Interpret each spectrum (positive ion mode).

spec = Spectrum(id="S1", precursorCharge="1+", selectedIonMz=155.0816, mz=[155.0816, 70.0654, 127.0868, 110.0714, 82.0652, 99.0917, 137.0712, 98.0601, 137.1076, 128.0901, 95.0604, 113.9639, 115.0867, 71.0687, 86.0965, 85.0397, 138.0554, 136.0759], h=[1000, 188, 182, 153, 62, 52, 25, 17, 11, 11, 11, 9, 8, 8, 8, 6, 6, 5], ann=["C7H11N2O2+ (precursor)", "C4H8N+ (C3H3NO2 lost)", "C6H11N2O+ (CO lost)", "", "C5H8N+ (C2H3NO2 lost)", "C5H11N2+ (C2O2 lost)", "C7H9N2O+ (H2O lost)", "C5H8NO+ (C2H3NO lost)", "", "", "C5H7N2+ (C2H4O2 lost)", "", "", "", "", "", "", ""])
-> Likely Cyclo-prolylglycine, O=C1NCC(=O)N2CCCC12 or a close isomer (C7H10N2O2, [M+H]+). Class: Carboxylic acids and derivatives. RT 23 s.
Candidates for C7H10N2O2 [M+H]+, with the chance of each: 0.86 Cyclo-prolylglycine, O=C1NCC(=O)N2CCCC12; 0.14 something else

spec = Spectrum(id="S2", precursorCharge="1+", selectedIonMz=306.1658, mz=[173.1286, 86.0965, 201.1238, 87.0553, 174.1320, 60.0448, 84.0809, 70.0654, 128.1072, 72.0810, 110.0714, 129.1024, 116.0707, 288.1554, 84.0445, 106.0499, 87.0998, 121.0649, 112.0506, 202.1273, 203.0664, 143.0817, 219.1338, 144.1022, 88.0393, 189.0875, 74.0603, 150.0584, 157.1336, 161.0923], h=[1000, 346, 186, 99, 97, 71, 67, 59, 50, 42, 41, 41, 30, 30, 26, 25, 21, 21, 20, 19, 18, 15, 14, 12, 12, 12, 11, 11, 11, 10], ann=["C8H17N2O2+ (C4H7NO4 lost)", "C5H12N+", "C9H17N2O3+ (C3H7NO3 lost)", "C3H7N2O+", "", "C2H6NO+", "C5H10N+", "C4H8N+", "C7H14NO+ (C5H10N2O5 lost)", "C4H10N+", "C5H8N3+ (C7H16O6 lost)", "C6H13N2O+ (C6H11NO5 lost)", "", "", "", "", "", "", "", "", "", "", "", "", "", "", "", "", "", ""])
-> Ion C12H24N3O6+, likely [M+H]+ of C12H23N3O6; structure open. Class: Polypeptides. RT 24 s.
Candidates for C12H23N3O6 [M+H]+, with the chance of each: 0.16 Ser-Leu-Ser, CC(C)CC(NC(=O)C(N)CO)C(=O)NC(CO)C(=O)O; 0.04 Ser-Ile-Ser, CCC(C)C(NC(=O)C(N)CO)C(=O)NC(CO)C(=O)O; 0.80 something else

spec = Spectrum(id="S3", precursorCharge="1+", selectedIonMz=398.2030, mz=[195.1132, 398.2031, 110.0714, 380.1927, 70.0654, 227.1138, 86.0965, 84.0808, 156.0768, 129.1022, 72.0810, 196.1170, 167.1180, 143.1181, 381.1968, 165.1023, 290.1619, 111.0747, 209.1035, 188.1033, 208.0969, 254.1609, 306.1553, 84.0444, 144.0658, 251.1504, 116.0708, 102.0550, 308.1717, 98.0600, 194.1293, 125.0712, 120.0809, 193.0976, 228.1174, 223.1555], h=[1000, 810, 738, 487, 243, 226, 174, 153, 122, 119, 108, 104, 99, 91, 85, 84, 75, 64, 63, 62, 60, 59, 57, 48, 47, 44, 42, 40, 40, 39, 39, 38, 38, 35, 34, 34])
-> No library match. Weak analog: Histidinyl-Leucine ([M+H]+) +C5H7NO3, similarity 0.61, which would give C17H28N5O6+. Formula candidates: C17H28N5O6+ 0.86. If right, neutral C17H27N5O6, [M+H]+. Assuming C17H28N5O6+: fragments: 380.1927 C17H26N5O5+, 306.1553 C14H20N5O3+, 290.1619 C14H20N5O2+, 251.1504 C12H19N4O2+, 227.1138 C9H15N4O3+, 209.1035 C9H13N4O2+, 208.0969 C11H14NO3+, 195.1132 C10H15N2O2+, 188.1033 C7H14N3O3+, 167.1180 C9H15N2O+, 165.1023 C9H13N2O+, 156.0768 C6H10N3O2+, 144.0658 C6H10NO3+, 143.1181 C7H15N2O+, 129.1022 C6H13N2O+, 116.0708 C5H10NO2+, 110.0714 C5H8N3+, 86.0965 C5H12N+, 84.0808 C5H10N+, 84.0444 C4H6NO+, 72.0810 C4H10N+, 70.0654 C4H8N+. Neutral losses: H2O to 380.1927. RT 25 s.

spec = Spectrum(id="S4", precursorCharge="1+", selectedIonMz=348.1765, mz=[86.0965, 106.0499, 215.1390, 197.1289, 84.0445, 147.0766, 60.0448, 130.0501, 102.0550, 173.1286, 72.0811, 217.0819, 84.0809, 225.1233, 187.1444, 129.1025, 312.1551, 88.0394, 87.0999, 70.0654, 243.1338, 129.0661, 216.0978, 141.0661, 110.0713, 228.1341, 198.1324, 74.0603, 216.1425, 90.0550, 201.1237, 235.0927, 87.0553, 69.0702, 120.0657, 101.0710], h=[1000, 547, 384, 337, 176, 169, 154, 142, 114, 105, 95, 89, 87, 86, 86, 81, 76, 69, 69, 66, 66, 63, 61, 56, 51, 45, 43, 40, 40, 39, 39, 36, 36, 35, 32, 31], ann=["C5H12N+", "C3H8NO3+", "C10H19N2O3+ (C4H7NO4 lost)", "C10H17N2O2+ (C4H9NO5 lost)", "C4H6NO+", "C5H11N2O3+", "C2H6NO+", "C5H8NO3+", "C4H8NO2+", "C8H17N2O2+ (C6H9NO5 lost)", "C4H10N+", "C8H13N2O5+ (C6H13NO2 lost)", "C5H10N+", "C11H17N2O3+ (C3H9NO4 lost)", "C9H19N2O2+ (C5H7NO5 lost)", "C6H13N2O+", "C14H22N3O5+ (2 H2O lost)", "C3H6NO2+", "", "C4H8N+", "C11H19N2O4+ (C3H7NO3 lost)", "C5H9N2O2+", "C8H14N3O4+ (C6H12O3 lost)", "C6H9N2O2+", "C5H8N3+", "C10H18N3O3+ (C4H8O4 lost)", "", "C3H8NO+", "", "", "", "", "", "", "", ""])
-> Tentatively Glu-Leu-Ser, CC(C)CC(NC(=O)C(N)CCC(=O)O)C(=O)NC(CO)C(=O)O or a related isomer (C14H25N3O7, [M+H]+). Class: Polypeptides. RT 25 s.
Candidates for C14H25N3O7 [M+H]+, with the chance of each: 0.05 Glu-Leu-Ser, CC(C)CC(NC(=O)C(N)CCC(=O)O)C(=O)NC(CO)C(=O)O; 0.04 Leu-Glu-Ser, CC(C)CC(N)C(=O)NC(CCC(=O)O)C(=O)NC(CO)C(=O)O; 0.04 Ile-Glu-Ser, CCC(C)C(N)C(=O)NC(CCC(=O)O)C(=O)NC(CO)C(=O)O; 0.87 something else

spec = Spectrum(id="S5", precursorCharge="1+", selectedIonMz=283.1401, mz=[136.0621, 70.0654, 265.1295, 283.1400, 112.0870, 137.0654, 134.0967, 84.0809, 162.0913, 248.1028, 137.0592, 86.0965, 110.0714, 206.0814, 95.0604, 72.0810, 94.0651, 205.0977, 210.0875, 204.1135, 110.0602, 266.1335, 129.1024, 120.0446, 101.0597, 176.1182, 212.1031, 69.0338, 161.1073, 238.1186, 178.0864, 71.0688, 156.0769, 132.0808, 120.0809, 84.0444], h=[1000, 610, 341, 247, 187, 155, 109, 108, 89, 88, 59, 56, 52, 48, 44, 41, 41, 38, 36, 35, 34, 34, 34, 32, 31, 28, 27, 27, 26, 26, 24, 24, 23, 22, 21, 20], ann=["", "C4H8N+", "C12H17N4O3+ (H2O lost)", "C12H19N4O4+ (precursor)", "C5H10N3+ (C7H9NO4 lost)", "", "C9H12N+ (C3H7N3O4 lost)", "C5H10N+ (C7H9N3O4 lost)", "C10H12NO+ (C2H7N3O3 lost)", "C12H14N3O3+ (H2O + NH3 lost)", "C8H9O2+ (C4H10N4O2 lost)", "C5H12N+ (C7H7N3O4 lost)", "C5H8N3+ (C7H11NO4 lost)", "C11H12NO3+ (CH7N3O lost)", "C5H7N2+ (C7H12N2O4 lost)", "C4H10N+", "C6H8N+ (C6H11N3O4 lost)", "", "", "", "", "", "", "", "", "", "", "", "", "", "", "", "", "", "", ""])
-> Ion C12H19N4O4+, likely [M+H]+ of C12H18N4O4; structure open. Class: Carboxylic acids and derivatives. A better scan would help confirm this. RT 26 s.
Candidates for C12H18N4O4 [M+H]+, with the chance of each: 0.12 N=C(N)NCCCC(C(=O)O)n1c(C=O)ccc1CO (in silico); 0.08 NC(N)=NCCCC(N=Cc1ccc(CO)o1)C(=O)O; 0.80 something else

spec = Spectrum(id="S6", precursorCharge="1+", selectedIonMz=646.3227, mz=[244.1655, 104.0529, 201.0874, 70.0654, 129.1024, 147.1130, 84.0808, 173.0922, 183.0767, 226.1549, 130.0865, 56.0499, 314.1168, 155.0816, 102.0550, 332.1272, 315.2025, 245.1691, 101.1074, 141.1025, 169.0972, 209.1286, 84.0444, 202.0908, 175.0900, 203.0850, 105.0563, 61.0110, 71.0688, 227.1026, 130.1059, 227.1396, 227.1587, 184.0800, 646.3232, 116.0706], h=[1000, 729, 672, 633, 580, 456, 418, 375, 317, 302, 269, 244, 155, 146, 135, 114, 111, 105, 100, 96, 65, 65, 57, 50, 49, 42, 40, 40, 38, 37, 35, 31, 31, 29, 29, 28], ann=["C11H22N3O3+", "C4H10NS+", "C8H13N2O4+", "C4H8N+", "C6H13N2O+", "C6H15N2O2+", "C5H10N+", "C7H13N2O3+", "C8H11N2O3+", "C11H20N3O2+", "C6H12NO2+", "C3H6N+", "", "C7H11N2O2+", "C4H8NO2+", "C13H22N3O5S+", "C14H27N4O4+", "", "C5H13N2+", "C7H13N2O+", "C8H13N2O2+", "C11H17N2O2+", "C4H6NO+", "", "C7H15N2OS+", "", "", "", "", "", "", "", "", "", "C27H48N7O9S+ (precursor)", ""])
-> Likely CSCCC(NC(=O)C(C)NC(=O)C(N)CCC(=O)O)C(=O)NC(C)C(=O)N1CCCC1C(=O)NC(CCCCN)C(=O)O or a close isomer (C27H47N7O9S, [M+H]+). Class: Polypeptides. RT 26 s.
Candidates for C27H47N7O9S [M+H]+, with the chance of each: 0.73 CSCCC(NC(=O)C(C)NC(=O)C(N)CCC(=O)O)C(=O)NC(C)C(=O)N1CCCC1C(=O)NC(CCCCN)C(=O)O; 0.27 something else

spec = Spectrum(id="S7", precursorCharge="1+", selectedIonMz=431.2130, mz=[70.0654, 226.1186, 115.0867, 72.0810, 86.0965, 129.1024, 198.1241, 71.0688, 332.1451, 118.0864, 169.1336, 84.0445, 235.0924, 84.0809, 227.1225, 185.0925, 187.1080, 101.0710, 197.1290, 203.1031, 431.2100, 313.1506, 229.1184, 129.0660, 169.0610, 186.0880, 157.0972, 110.0714, 315.1664, 75.0555, 217.0819, 60.0448, 198.0878, 148.0607, 102.0550, 116.0901], h=[1000, 231, 230, 117, 115, 77, 74, 69, 64, 61, 60, 56, 54, 53, 52, 50, 49, 46, 43, 36, 34, 33, 33, 33, 28, 28, 27, 26, 26, 26, 25, 22, 21, 20, 18, 18], ann=["C4H8N+", "C10H16N3O3+", "C5H11N2O+", "C4H10N+", "C5H12N+", "C6H13N2O+", "C9H16N3O2+", "", "C13H22N3O7+ (C5H9NO lost)", "C5H12NO2+", "C9H17N2O+", "C4H6NO+", "C8H15N2O6+ (C10H16N2O2 lost)", "C5H10N+", "", "C8H13N2O3+", "C8H15N2O3+", "C4H9N2O+", "C10H17N2O2+", "", "C18H31N4O8+ (precursor)", "", "", "", "", "", "", "", "", "", "", "", "", "", "", ""])
-> Ion C18H31N4O8+, likely [M+H]+ of C18H30N4O8; structure open. A better scan would help confirm this. RT 28 s.

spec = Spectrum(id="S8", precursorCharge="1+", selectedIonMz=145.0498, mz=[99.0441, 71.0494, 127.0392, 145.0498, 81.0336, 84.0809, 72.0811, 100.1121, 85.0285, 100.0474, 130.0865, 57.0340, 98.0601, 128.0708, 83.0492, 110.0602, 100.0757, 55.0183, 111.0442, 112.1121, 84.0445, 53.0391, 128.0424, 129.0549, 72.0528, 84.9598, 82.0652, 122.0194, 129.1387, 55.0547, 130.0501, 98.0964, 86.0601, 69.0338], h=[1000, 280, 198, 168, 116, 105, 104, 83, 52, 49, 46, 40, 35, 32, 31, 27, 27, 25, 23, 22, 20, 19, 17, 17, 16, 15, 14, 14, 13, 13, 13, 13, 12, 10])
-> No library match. No confident formula. Neutral losses: H2O to 127.0392, CH2O2 to 99.0441, CH2O2 + H2O to 81.0336, C2H2O3 to 71.0494. Low-mass fragments fit 127.0392 C6H7O3+, 99.0441 C5H7O2+, 85.0285 C4H5O2+, 81.0336 C5H5O+, 71.0494 C4H7O+. RT 28 s.

spec = Spectrum(id="S9", precursorCharge="1+", selectedIonMz=528.2678, mz=[234.1236, 230.1386, 110.0714, 251.1501, 70.0654, 111.0441, 217.1182, 166.0611, 221.1396, 359.1712, 301.1656, 194.1179, 235.1187, 235.1274, 349.1869, 248.1490, 329.1608, 81.0336, 331.1762, 313.1656, 366.2135, 253.1294, 444.2238, 231.1422, 116.0707, 474.2343, 126.0552, 86.0964, 212.1284, 377.1815, 190.1341, 156.0768, 101.0709, 341.1607, 84.0444, 164.1069], h=[1000, 427, 357, 230, 207, 175, 146, 145, 140, 130, 122, 106, 106, 96, 94, 89, 86, 86, 80, 75, 74, 69, 65, 64, 61, 60, 55, 55, 55, 54, 52, 47, 44, 43, 37, 32], ann=["C12H16N3O2+", "C11H20NO4+", "C5H8N3+", "C12H19N4O2+", "C4H8N+", "C6H7O2+", "C9H17N2O4+", "C7H8N3O2+", "C11H17N4O+", "C17H27O8+ (C6H11N5O lost)", "", "C11H16NO2+", "", "", "", "C11H22NO5+", "C16H25O7+ (C7H13N5O2 lost)", "C5H5O+", "", "C16H25O6+", "C17H28N5O4+ (C6H10O5 lost)", "C11H17N4O3+", "", "", "C5H10NO2+", "C23H32N5O6+ (3 H2O lost)", "C6H8NO2+", "C5H12N+", "C11H18NO3+", "", "C11H16N3+", "C6H10N3O2+", "C4H9N2O+", "C17H25O7+ (C6H13N5O2 lost)", "", ""])
-> Ion C23H38N5O9+, likely [M+H]+ of C23H37N5O9; structure open. RT 29 s.
Candidates for C23H37N5O9 [M+H]+, with the chance of each: 0.17 CC(C)CC(NCC(=O)C(O)C(O)C(O)CO)C(=O)NC(Cc1cnc[nH]1)C(=O)N1CCCC1C(=O)O (in silico); 0.03 CCC(C)C(NCC(=O)C(O)C(O)C(O)CO)C(=O)NC(Cc1cnc[nH]1)C(=O)N1CCCC1C(=O)O (in silico); 0.80 something else

spec = Spectrum(id="S10", precursorCharge="1+", selectedIonMz=272.1603, mz=[127.0868, 70.0654, 155.0816, 215.1390, 86.0965, 72.0810, 272.1601, 128.0901, 84.0809, 129.1025, 255.1340, 157.1334, 71.0687, 156.0849, 128.0708, 197.0926, 216.1424, 110.0714, 116.0707, 185.1291, 226.1544, 159.0763, 118.0863, 55.0547, 155.1180, 254.1020, 84.0445, 130.0864, 244.1653, 254.1501, 69.0702, 175.1192], h=[1000, 781, 479, 178, 153, 139, 93, 73, 49, 47, 45, 44, 40, 28, 27, 24, 22, 20, 17, 16, 15, 15, 13, 13, 12, 12, 12, 12, 12, 11, 11, 10], ann=["C6H11N2O+ (C6H11NO3 lost)", "C4H8N+", "C7H11N2O2+ (C5H11NO2 lost)", "C10H19N2O3+ (C2H3NO lost)", "C5H12N+ (C7H10N2O4 lost)", "C4H10N+", "C12H22N3O4+ (precursor)", "", "C5H10N+ (C7H12N2O4 lost)", "C6H13N2O+ (C6H9NO3 lost)", "C12H19N2O4+ (NH3 lost)", "C8H17N2O+ (C4H5NO3 lost)", "", "", "", "", "", "", "", "", "", "", "", "", "", "", "", "", "", "", "", ""])
-> Tentatively Gly-Pro-Val, CC(C)C(NC(=O)C1CCCN1C(=O)CN)C(=O)O or a related isomer (C12H21N3O4, [M+H]+). Class: Polypeptides. RT 30 s.
Candidates for C12H21N3O4 [M+H]+, with the chance of each: 0.67 Gly-Pro-Val, CC(C)C(NC(=O)C1CCCN1C(=O)CN)C(=O)O; 0.33 something else

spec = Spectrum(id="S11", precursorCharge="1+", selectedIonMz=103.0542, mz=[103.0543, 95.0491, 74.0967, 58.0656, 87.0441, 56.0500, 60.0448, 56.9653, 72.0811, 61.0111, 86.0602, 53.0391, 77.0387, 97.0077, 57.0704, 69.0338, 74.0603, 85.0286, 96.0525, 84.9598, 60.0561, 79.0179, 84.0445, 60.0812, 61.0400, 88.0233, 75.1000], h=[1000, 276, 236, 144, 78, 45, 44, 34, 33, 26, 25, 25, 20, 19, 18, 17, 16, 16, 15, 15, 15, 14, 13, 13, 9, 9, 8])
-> Ion formula C8H7+; adduct and structure open. Another ion of the same compound would help confirm this. RT 32 s.

spec = Spectrum(id="S12", precursorCharge="1+", selectedIonMz=408.1981, mz=[86.0965, 129.1025, 70.0655, 84.0809, 96.0444, 166.0864, 324.1555, 144.0658, 244.1295, 72.0811, 136.0761, 130.0502, 84.0445, 212.0920, 126.0553, 181.0972, 173.1289, 110.0715, 147.0768, 294.1422, 354.1645, 187.1079, 102.0550, 229.1187, 365.1802, 372.1770, 60.0448, 261.1230, 120.0811, 74.0603, 105.0700, 245.1327, 226.1184, 69.0702, 307.1292, 171.0768], h=[1000, 919, 897, 763, 531, 430, 420, 402, 356, 342, 330, 283, 279, 276, 272, 245, 219, 216, 213, 204, 202, 201, 189, 158, 156, 152, 136, 129, 124, 117, 113, 113, 111, 106, 99, 98], ann=["C5H12N+", "C6H13N2O+", "C4H8N+", "C5H10N+", "C5H6NO+", "C9H12NO2+", "C15H22N3O5+ (CH8O4 lost)", "C6H10NO3+", "C10H18N3O4+ (C6H12O5 lost)", "C4H10N+", "C8H10NO+", "C5H8NO3+", "C4H6NO+", "C10H14NO4+ (C6H16N2O5 lost)", "C6H8NO2+", "C9H13N2O2+", "C8H17N2O2+", "C5H8N3+", "C5H11N2O3+", "", "", "C8H15N2O3+", "C4H8NO2+", "C10H17N2O4+ (C6H13NO5 lost)", "", "C16H26N3O7+ (2 H2O lost)", "C2H6NO+", "C14H17N2O3+ (C2H13NO6 lost)", "C8H10N+", "C3H8NO+", "C8H9+", "", "C10H16N3O3+ (C6H14O6 lost)", "C5H9+", "C15H19N2O5+ (CH11NO4 lost)", "C7H11N2O3+"])
-> Ion formula probably C16H30N3O9+. RT 33 s.

spec = Spectrum(id="S13", precursorCharge="1+", selectedIonMz=308.1718, mz=[195.1132, 308.1717, 167.1180, 292.1178, 120.0809, 196.1166, 264.1230, 70.0654, 86.0965, 132.0811, 125.0712, 166.0864, 84.0809, 98.0601, 97.0284, 129.1025, 166.0973, 143.0578, 246.1124, 178.0863, 127.0391, 244.0967, 72.0810, 69.0338, 211.1053, 138.0528, 110.0714, 112.0395, 114.0663, 128.0709, 85.0284, 91.0542, 84.0444, 213.1238, 161.0681, 198.0917], h=[1000, 745, 146, 131, 112, 111, 90, 86, 67, 66, 59, 59, 54, 52, 45, 30, 30, 28, 28, 25, 25, 24, 21, 19, 16, 16, 16, 16, 15, 15, 15, 15, 13, 12, 12, 12], ann=["C10H15N2O2+ (C4H7N3O lost)", "C14H22N5O3+ (precursor)", "C9H15N2O+ (C5H7N3O2 lost)", "", "C8H10N+ (C6H12N4O3 lost)", "", "", "C4H8N+", "C5H12N+", "C9H10N+ (C5H12N4O3 lost)", "C6H9N2O+ (C8H13N3O2 lost)", "C9H12NO2+ (C5H10N4O lost)", "C5H10N+", "C5H8NO+", "C5H5O2+", "", "", "", "", "", "", "", "", "", "", "", "", "", "", "", "", "", "", "", "", ""])
-> Ion formula probably C14H22N5O3+. Another ion of the same compound would help confirm this. RT 33 s.

spec = Spectrum(id="S14", precursorCharge="1+", selectedIonMz=221.0921, mz=[175.0868, 158.0600, 221.0921, 130.0654, 176.0902, 157.0760, 90.0549, 132.0447, 107.0492, 86.0965, 159.0634, 204.0758, 70.0654, 176.0824, 204.0658, 95.0604, 94.0651, 176.1185, 72.0810, 131.0688, 176.0710, 161.1073, 116.0344, 202.1079, 136.0760, 186.0554, 84.0809, 203.0819, 184.0970, 104.0529, 129.1025, 110.0714, 87.0440], h=[1000, 315, 250, 153, 108, 88, 76, 57, 42, 41, 38, 29, 29, 27, 27, 24, 24, 24, 22, 18, 18, 17, 15, 14, 14, 14, 13, 13, 12, 12, 10, 10, 10], ann=["C10H11N2O+ (CH2O2 lost)", "C10H8NO+ (CH5NO2 lost)", "C11H13N2O3+ (precursor)", "C9H8N+ (C2H5NO3 lost)", "", "C10H9N2+ (CH2O2 + H2O lost)", "C3H8NO2+ (C8H5NO lost)", "C8H6NO+ (C3H7NO2 lost)", "C7H7O+ (C4H6N2O2 lost)", "", "", "", "", "", "", "", "", "", "", "", "", "", "", "", "", "", "", "", "", "", "", "", ""])
-> Tentatively Oxindolylalanine, NC(CC1C(=O)Nc2ccccc21)C(=O)O (C11H12N2O3, [M+H]+). RT 33 s.
Candidates for C11H12N2O3 [M+H]+, with the chance of each: 0.62 Oxindolylalanine, NC(CC1C(=O)Nc2ccccc21)C(=O)O; 0.04 O=C(O)C1CC2c3ccccc3NOC2N1; 0.04 2-(3-amino-2-oxo-3,4-dihydro-1H-quinolin-4-yl)acetic acid, NC1C(=O)Nc2ccccc2C1CC(=O)O; 0.03 O=C(O)C1CC2(O)c3ccccc3NC2N1; 0.27 something else

spec = Spectrum(id="S15", precursorCharge="1+", selectedIonMz=523.2497, mz=[523.2495, 70.0654, 341.2181, 120.0810, 86.0965, 84.0809, 129.1022, 244.1658, 436.2168, 293.1584, 339.1642, 157.1335, 321.1533, 147.1130, 461.2486, 234.1576, 110.0714, 130.0864, 84.0445, 155.0428, 322.1011, 277.1631, 126.0554, 72.0810, 185.0927, 505.2352, 136.0759, 130.0500, 234.0849, 290.1345, 340.1676, 322.1378, 226.1549, 91.8889, 104.0529, 164.1068], h=[1000, 772, 504, 485, 433, 337, 330, 317, 308, 289, 259, 231, 203, 174, 151, 151, 142, 135, 131, 120, 118, 114, 108, 107, 105, 92, 90, 89, 86, 82, 79, 76, 72, 62, 61, 60], ann=["C21H36N6NaO8+ (precursor)", "C4H8N+", "", "C8H10N+", "C5H12N+", "C5H10N+", "C6H13N2O+", "C11H22N3O3+", "C18H31N5NaO6+ (C3H5NO2 lost)", "C12H22N4NaO3+", "C13H24N4NaO5+ (C8H12N2O3 lost)", "C8H17N2O+", "", "C6H15N2O2+", "C20H34N6NaO5+ (CH2O3 lost)", "C11H21N3NaO+", "C5H8N3+", "C6H12NO2+", "C4H6NO+", "C4H8N2NaO3+", "C12H17N3NaO6+", "C12H22N4NaO2+", "C6H8NO2+", "C4H10N+", "C8H13N2O3+", "", "C8H10NO+", "C5H8NO3+", "C9H13N3NaO3+", "C11H20N3O6+", "", "C13H21N3NaO5+", "C11H20N3O2+", "", "", "C10H14NO+"])
-> Ion C21H36N6NaO8+, likely [M+Na]+ of C21H36N6O8; structure open. Another ion of the same compound would help confirm this. RT 35 s.

spec = Spectrum(id="S16", precursorCharge="1+", selectedIonMz=357.2132, mz=[244.1291, 70.0654, 129.1024, 147.0766, 86.0965, 357.2136, 84.0809, 130.0501, 183.1495, 240.1342, 211.1443, 227.1026, 245.1328, 84.0444, 72.0810, 141.1025, 130.0865, 258.1445, 222.1235, 211.1080, 132.1021, 130.1058, 147.1129, 209.0923, 101.0711, 98.0600, 215.1391, 110.0714, 71.0687, 118.0864, 116.0709, 148.0800, 139.0869, 212.1478, 184.1529, 169.0972], h=[1000, 819, 653, 518, 356, 330, 234, 196, 195, 145, 130, 116, 111, 97, 72, 72, 61, 57, 52, 50, 46, 44, 44, 40, 40, 36, 32, 29, 26, 25, 23, 23, 23, 20, 19, 18], ann=["C10H18N3O4+ (C6H11NO lost)", "C4H8N+", "C6H13N2O+", "C5H11N2O3+", "C5H12N+", "C16H29N4O5+ (precursor)", "C5H10N+", "C5H8NO3+", "C10H19N2O+ (C6H10N2O4 lost)", "C11H18N3O3+ (C5H11NO2 lost)", "C11H19N2O2+ (C5H10N2O3 lost)", "C10H15N2O4+ (C6H14N2O lost)", "", "C4H6NO+", "C4H10N+", "C7H13N2O+", "C6H12NO2+", "C11H20N3O4+ (C5H9NO lost)", "C11H16N3O2+ (C5H13NO3 lost)", "C10H15N2O3+ (C6H14N2O2 lost)", "C6H14NO2+", "", "C6H15N2O2+", "C10H13N2O3+ (C6H16N2O2 lost)", "", "", "", "", "", "", "", "", "", "", "", ""])
-> Tentatively Ile-Pro-Gln, CCC(C)C(N)C(=O)N1CCCC1C(=O)NC(CCC(N)=O)C(=O)O or a related isomer (C16H28N4O5, [M+H]+). RT 35 s.
Candidates for C16H28N4O5 [M+H]+, with the chance of each: 0.15 Leu-Pro-Gln, CC(C)CC(N)C(=O)N1CCCC1C(=O)NC(CCC(N)=O)C(=O)O; 0.12 Ile-Pro-Gln, CCC(C)C(N)C(=O)N1CCCC1C(=O)NC(CCC(N)=O)C(=O)O; 0.73 something else

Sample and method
Organism: Lactobacillus reuteri
Acquired on: Q Exactive
Preparation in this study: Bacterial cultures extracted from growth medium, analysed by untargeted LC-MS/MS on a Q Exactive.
Treatment: bile acids added
Time: 72 h
Material: bacterial culture
Strain: G000016825 | Limosilactobacillus reuteri CF48-3A
Title: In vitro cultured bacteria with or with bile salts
